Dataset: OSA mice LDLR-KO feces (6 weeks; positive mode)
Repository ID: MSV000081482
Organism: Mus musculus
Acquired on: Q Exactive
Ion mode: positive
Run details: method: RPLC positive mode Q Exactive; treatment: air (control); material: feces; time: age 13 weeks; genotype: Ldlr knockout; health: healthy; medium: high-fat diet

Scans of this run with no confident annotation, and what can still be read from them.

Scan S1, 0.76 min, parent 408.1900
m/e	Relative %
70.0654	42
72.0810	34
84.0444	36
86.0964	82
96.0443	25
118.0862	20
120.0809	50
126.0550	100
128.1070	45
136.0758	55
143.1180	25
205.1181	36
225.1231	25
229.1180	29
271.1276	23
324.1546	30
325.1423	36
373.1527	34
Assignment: Mass differences fit H2O + NH3 to 373.1527. By mass alone: 120.0809 C8H10N+, 118.0862 C5H12NO2+, 86.0964 C5H12N+, 84.0444 C4H6NO+, 72.0810 C4H10N+, 70.0654 C4H8N+.

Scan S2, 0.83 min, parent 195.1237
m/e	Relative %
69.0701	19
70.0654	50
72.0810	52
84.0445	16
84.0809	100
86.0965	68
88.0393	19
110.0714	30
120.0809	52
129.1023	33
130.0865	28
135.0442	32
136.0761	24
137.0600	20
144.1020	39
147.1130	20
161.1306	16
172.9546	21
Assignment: By mass alone: 120.0809 C8H10N+, 86.0965 C5H12N+, 84.0809 C5H10N+, 84.0445 C4H6NO+, 72.0810 C4H10N+, 70.0654 C4H8N+.

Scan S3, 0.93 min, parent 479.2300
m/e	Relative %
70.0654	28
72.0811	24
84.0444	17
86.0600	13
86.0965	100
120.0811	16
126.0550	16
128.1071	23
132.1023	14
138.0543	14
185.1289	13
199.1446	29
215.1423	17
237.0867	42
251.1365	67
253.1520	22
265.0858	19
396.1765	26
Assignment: By mass alone: 120.0811 C8H10N+, 86.0965 C5H12N+, 86.0600 C4H8NO+, 84.0444 C4H6NO+, 72.0811 C4H10N+, 70.0654 C4H8N+.

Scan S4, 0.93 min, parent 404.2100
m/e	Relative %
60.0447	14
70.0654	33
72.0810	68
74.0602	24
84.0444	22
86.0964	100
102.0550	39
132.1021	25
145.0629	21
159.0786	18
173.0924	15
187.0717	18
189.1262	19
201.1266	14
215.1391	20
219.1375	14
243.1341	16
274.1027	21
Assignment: By mass alone: 102.0550 C4H8NO2+, 86.0964 C5H12N+, 84.0444 C4H6NO+, 74.0602 C3H8NO+, 72.0810 C4H10N+, 70.0654 C4H8N+, 60.0447 C2H6NO+.

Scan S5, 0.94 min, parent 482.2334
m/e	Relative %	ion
86.0964	32	C5H12N+
102.0550	13	C4H8NO2+
120.0658	7	C4H10NO3+
120.0823	7
128.1072	6	C7H14NO+
140.0703	7	C7H10NO2+
154.0859	7	C8H12NO2+
173.1286	47	C8H17N2O2+
197.1288	11	C10H17N2O2+
201.1236	23	C9H17N2O3+
215.1390	39	C10H19N2O3+
216.1458	6
225.1235	6	C11H17N2O3+
243.1335	13	C11H19N2O4+
251.1367	17
253.1519	100
254.1551	8
299.1592	10	C14H23N2O5+
Assignment: Ion formula probably C19H36N3O11+.

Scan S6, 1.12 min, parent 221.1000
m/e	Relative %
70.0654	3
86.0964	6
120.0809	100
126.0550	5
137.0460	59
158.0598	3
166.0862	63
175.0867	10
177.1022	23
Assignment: By mass alone: 86.0964 C5H12N+.

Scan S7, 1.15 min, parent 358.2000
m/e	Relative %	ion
70.0654	54	C4H8N+
72.0810	12	C4H10N+
84.0444	7	C4H6NO+
84.0809	5	C5H10N+
86.0964	100	C5H12N+
116.0706	21	C5H10NO2+
129.1023	6	C6H13N2O+
132.1021	22	C6H14NO2+
133.0609	6	C4H9N2O3+
181.0971	19	C9H13N2O2+
185.1647	7	C10H21N2O+
199.1807	20	C11H23N2O+
209.0920	15	C10H13N2O3+
215.1388	8	C10H19N2O3+
227.1752	7	C12H23N2O2+
229.1544	5	C11H21N2O3+
243.1373	6
245.1128	15	C10H17N2O5+
Assignment: Tentatively Ile-Pro-Glu, CCC(C)C(N)C(=O)N1CCCC1C(=O)NC(CCC(=O)O)C(=O)O or a related isomer (C16H27N3O6, [M+H]+).

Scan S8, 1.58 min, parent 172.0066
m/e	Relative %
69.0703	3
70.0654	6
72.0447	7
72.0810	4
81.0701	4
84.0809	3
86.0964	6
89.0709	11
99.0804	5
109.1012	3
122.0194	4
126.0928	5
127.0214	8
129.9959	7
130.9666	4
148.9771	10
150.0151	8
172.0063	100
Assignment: Mass differences fit C2H2O to 129.9959.
